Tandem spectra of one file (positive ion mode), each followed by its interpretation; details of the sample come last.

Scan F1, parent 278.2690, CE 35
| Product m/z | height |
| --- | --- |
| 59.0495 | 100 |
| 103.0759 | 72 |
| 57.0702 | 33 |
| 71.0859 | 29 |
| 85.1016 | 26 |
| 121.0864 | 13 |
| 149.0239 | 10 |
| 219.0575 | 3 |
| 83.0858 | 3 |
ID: Tentatively 1-[2-(2-methoxyethoxy)ethoxy]decane, CCCCCCCCCCOCCOCCOC or a related isomer (C15H32O3, [M+NH4]+). Class: Organooxygen compounds. RT 16.0 min.
Structure candidates for C15H32O3 [M+NH4]+, most likely first: 1-[2-(2-methoxyethoxy)ethoxy]decane, CCCCCCCCCCOCCOCCOC (0.52); 2-(1-decoxypropan-2-yloxy)ethanol, CCCCCCCCCCOCC(C)OCCO (0.04); none of these (0.44)
Peaks: m/z 121.0864 C5H13O3+; m/z 103.0759 C5H11O2+; m/z 85.1016 C6H13+; m/z 71.0859 C5H11+; m/z 59.0495 C3H7O+; m/z 57.0702 C4H9+

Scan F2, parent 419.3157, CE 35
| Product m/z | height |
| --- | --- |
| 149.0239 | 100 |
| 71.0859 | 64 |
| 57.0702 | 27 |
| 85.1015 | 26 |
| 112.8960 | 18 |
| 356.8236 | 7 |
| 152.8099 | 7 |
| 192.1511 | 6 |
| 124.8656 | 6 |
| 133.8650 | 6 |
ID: Ranked ion formulas (unconfirmed): C26H43O4+ (score 0.79, explains 68%). Top candidate: [M+H]+ of C26H42O4. Under C26H43O4+: fragment formulas: 149.0239 C8H5O3+, 85.1015 C6H13+, 71.0859 C5H11+, 57.0702 C4H9+. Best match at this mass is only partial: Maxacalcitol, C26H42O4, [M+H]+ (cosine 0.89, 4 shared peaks). RT 16.0 min.

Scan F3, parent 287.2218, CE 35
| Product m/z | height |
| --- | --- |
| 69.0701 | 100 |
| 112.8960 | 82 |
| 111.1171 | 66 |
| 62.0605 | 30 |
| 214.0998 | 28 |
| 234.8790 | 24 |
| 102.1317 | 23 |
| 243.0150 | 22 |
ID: Likely 2,2,4-Trimethyl-1,3-pentadienol diisobutyrate, CC(C)C(=O)OCC(C)(C)C(OC(=O)C(C)C)C(C)C or a close isomer (C16H30O4, [M+H]+). Much of the strong signal is not assigned to this ion. RT 16.0 min.

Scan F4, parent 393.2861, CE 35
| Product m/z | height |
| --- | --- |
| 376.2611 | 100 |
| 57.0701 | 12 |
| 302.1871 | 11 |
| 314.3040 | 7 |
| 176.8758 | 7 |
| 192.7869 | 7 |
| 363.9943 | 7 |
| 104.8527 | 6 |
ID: Ion formula probably C21H37N4O3+. A better scan would help confirm this. RT 16.0 min.
Peaks: m/z 376.2611 C21H34N3O3+; m/z 57.0701 C4H9+

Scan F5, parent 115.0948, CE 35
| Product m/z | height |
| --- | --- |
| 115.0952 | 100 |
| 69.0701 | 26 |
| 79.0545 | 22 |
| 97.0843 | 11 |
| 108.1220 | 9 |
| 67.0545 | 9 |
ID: Composition C6H12NO+; not identified further. The selected precursor is its M+1 isotope peak. The spectrum may be mixed. RT 16.0 min.

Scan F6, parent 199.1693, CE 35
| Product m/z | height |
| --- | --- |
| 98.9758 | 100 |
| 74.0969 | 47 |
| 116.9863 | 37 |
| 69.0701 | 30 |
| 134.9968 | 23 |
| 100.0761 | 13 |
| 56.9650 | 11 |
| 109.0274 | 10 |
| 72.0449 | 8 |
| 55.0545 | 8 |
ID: Ion formula probably C12H23O2+. Much of the strong signal is not assigned to this ion. The spectrum may be mixed. RT 16.0 min.

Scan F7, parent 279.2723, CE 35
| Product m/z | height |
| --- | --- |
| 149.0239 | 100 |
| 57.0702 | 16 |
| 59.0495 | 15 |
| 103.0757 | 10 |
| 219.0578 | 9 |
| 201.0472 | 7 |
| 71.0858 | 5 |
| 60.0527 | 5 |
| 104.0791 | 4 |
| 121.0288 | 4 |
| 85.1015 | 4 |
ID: Composition C15H36NO3+; not identified further. The selected precursor is its M+1 isotope peak. The spectrum may be mixed. RT 16.0 min.

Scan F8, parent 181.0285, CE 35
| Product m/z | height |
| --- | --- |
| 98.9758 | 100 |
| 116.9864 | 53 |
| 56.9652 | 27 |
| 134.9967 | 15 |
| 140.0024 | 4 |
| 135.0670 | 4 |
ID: Reads as inorganic or metal-containing ion. RT 16.0 min.

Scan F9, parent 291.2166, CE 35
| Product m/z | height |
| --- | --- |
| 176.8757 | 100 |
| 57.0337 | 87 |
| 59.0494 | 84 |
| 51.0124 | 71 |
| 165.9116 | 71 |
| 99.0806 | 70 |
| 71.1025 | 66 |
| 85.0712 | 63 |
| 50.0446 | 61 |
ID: Ion formula probably C15H31O5+. Much of the strong signal is not assigned to this ion. RT 16.0 min.

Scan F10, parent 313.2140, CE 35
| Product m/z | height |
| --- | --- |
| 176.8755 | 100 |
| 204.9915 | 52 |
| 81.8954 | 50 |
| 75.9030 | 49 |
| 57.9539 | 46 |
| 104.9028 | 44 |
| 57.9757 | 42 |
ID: Composition C16H34KO3+; not identified further. This ion alone may not settle the call. Much of the strong signal is not assigned to this ion. RT 16.0 min.

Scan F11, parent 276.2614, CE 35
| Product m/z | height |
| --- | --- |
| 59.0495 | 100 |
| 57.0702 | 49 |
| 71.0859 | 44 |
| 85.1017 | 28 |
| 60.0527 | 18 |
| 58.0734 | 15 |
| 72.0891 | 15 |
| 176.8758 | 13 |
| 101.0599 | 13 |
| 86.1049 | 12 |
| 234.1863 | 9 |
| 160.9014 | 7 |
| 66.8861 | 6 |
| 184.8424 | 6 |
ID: C16H35O3+; most likely C16H34O3 as [M+H]+. No structure assigned. The selected precursor is its M+1 isotope peak. RT 16.0 min.

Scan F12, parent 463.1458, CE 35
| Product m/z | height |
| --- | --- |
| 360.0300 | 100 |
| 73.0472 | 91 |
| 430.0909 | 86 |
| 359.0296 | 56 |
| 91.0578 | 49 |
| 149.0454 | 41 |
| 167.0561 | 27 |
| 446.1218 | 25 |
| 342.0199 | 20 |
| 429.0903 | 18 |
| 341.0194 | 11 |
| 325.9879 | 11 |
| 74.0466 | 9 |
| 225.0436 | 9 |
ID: Reads as siloxane background ion. RT 16.0 min.

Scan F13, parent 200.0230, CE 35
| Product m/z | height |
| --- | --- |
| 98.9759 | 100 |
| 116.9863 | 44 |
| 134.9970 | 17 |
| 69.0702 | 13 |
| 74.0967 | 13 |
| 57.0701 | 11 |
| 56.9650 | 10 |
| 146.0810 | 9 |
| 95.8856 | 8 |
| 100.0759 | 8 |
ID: Reads as inorganic or metal-containing ion. RT 16.0 min.

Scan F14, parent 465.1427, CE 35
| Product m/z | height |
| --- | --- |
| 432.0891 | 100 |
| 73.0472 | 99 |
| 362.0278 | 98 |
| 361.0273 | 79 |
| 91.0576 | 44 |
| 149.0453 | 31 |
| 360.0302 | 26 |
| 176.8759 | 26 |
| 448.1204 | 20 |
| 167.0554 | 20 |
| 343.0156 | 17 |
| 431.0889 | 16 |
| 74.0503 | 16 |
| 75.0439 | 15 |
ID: Reads as metal adduct ion. RT 16.0 min.

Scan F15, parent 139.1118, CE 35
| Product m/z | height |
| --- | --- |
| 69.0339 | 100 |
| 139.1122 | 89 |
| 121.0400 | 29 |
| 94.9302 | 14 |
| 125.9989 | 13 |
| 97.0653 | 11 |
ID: Tentatively Isophorone, CC1=CC(=O)CC(C)(C)C1 or a related isomer (C9H14O, [M+H]+). RT 16.0 min.
Structure candidates for C9H14O [M+H]+, most likely first: Isophorone, CC1=CC(=O)CC(C)(C)C1 (0.49); none of these (0.51)
Peaks: m/z 139.1122 precursor; m/z 97.0653 C6H9O+; m/z 69.0339 C4H5O+

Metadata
Source: Vibrio cholerae
Mass spectrometer: Thermo Fusion Orbitrap
Study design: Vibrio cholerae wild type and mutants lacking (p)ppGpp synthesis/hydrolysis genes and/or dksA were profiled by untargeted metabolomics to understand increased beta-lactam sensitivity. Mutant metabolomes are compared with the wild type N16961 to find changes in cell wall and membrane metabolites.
Strain: N16961 background
Method: hilic pos
Material: bacterial cells
Sample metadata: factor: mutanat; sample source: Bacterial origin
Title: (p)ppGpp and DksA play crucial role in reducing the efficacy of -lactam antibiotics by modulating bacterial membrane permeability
